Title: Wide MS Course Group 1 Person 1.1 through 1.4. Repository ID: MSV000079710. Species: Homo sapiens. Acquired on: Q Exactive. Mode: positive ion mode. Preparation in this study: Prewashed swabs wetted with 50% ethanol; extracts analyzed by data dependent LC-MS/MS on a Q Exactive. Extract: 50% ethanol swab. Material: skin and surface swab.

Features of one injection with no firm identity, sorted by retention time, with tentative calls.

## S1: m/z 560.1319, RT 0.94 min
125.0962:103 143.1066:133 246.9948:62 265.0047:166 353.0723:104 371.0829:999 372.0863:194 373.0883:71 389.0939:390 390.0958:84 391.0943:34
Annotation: Low-mass fragments fit 143.1066 C8H15O2+. Formula: undetermined. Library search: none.

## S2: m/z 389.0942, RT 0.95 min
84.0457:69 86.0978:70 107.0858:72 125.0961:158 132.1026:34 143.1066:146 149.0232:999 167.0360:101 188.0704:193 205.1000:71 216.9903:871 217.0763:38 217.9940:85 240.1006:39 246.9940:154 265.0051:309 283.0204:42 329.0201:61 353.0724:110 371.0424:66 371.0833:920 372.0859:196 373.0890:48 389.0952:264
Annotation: Mass differences fit H2O to 371.0833. Low-mass fragments fit 143.1066 C8H15O2+, 107.0858 C8H11+. Formula: undetermined. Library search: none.

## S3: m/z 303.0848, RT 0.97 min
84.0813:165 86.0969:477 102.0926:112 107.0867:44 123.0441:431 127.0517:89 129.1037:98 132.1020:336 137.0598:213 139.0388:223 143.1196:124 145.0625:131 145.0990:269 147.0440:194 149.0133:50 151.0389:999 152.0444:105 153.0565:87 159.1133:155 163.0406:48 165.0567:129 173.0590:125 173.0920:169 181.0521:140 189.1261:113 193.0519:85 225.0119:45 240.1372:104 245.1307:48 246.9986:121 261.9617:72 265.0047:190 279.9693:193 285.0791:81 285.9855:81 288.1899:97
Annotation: Low-mass fragments fit 173.0920 C7H13N2O3+, 159.1133 C7H15N2O2+, 139.0388 C7H7O3+, 132.1020 C6H14NO2+, 123.0441 C7H7O2+, 86.0969 C5H12N+, 84.0813 C5H10N+. Formula: undetermined. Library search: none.

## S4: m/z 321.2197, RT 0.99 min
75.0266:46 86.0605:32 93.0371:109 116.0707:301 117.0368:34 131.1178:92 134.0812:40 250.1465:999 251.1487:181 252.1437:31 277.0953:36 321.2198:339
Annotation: Low-mass fragments fit 131.1178 C6H15N2O+, 116.0707 C5H10NO2+. Formula: undetermined. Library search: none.

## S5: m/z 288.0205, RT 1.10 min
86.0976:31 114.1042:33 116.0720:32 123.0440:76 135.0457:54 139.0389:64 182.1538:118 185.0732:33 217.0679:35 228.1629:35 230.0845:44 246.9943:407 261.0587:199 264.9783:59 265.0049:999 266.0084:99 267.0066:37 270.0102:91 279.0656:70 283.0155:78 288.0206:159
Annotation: Formula: undetermined. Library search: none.

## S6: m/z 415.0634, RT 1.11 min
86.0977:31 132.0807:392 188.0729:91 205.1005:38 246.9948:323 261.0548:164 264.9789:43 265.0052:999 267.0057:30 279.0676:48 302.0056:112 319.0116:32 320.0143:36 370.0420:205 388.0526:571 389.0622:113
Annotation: Mass differences fit HCN to 388.0526, CH3NO to 370.0420. Low-mass fragments fit 132.0807 C9H10N+. Formula: undetermined. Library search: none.

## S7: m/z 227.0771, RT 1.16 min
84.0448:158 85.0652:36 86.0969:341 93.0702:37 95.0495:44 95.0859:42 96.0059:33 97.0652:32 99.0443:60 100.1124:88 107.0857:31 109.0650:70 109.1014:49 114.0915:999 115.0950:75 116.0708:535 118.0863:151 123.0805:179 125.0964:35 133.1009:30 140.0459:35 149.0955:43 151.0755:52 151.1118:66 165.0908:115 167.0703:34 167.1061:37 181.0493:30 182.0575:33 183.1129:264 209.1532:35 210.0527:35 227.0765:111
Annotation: Low-mass fragments fit 151.0755 C9H11O2+, 116.0708 C5H10NO2+, 84.0448 C4H6NO+. Formula: undetermined. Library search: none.

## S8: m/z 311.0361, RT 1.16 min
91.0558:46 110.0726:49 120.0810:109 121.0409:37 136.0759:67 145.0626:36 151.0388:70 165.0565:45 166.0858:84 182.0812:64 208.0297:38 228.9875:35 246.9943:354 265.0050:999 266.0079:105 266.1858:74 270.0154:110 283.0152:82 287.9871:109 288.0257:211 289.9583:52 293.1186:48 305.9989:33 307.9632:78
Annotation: Formula: undetermined. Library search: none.
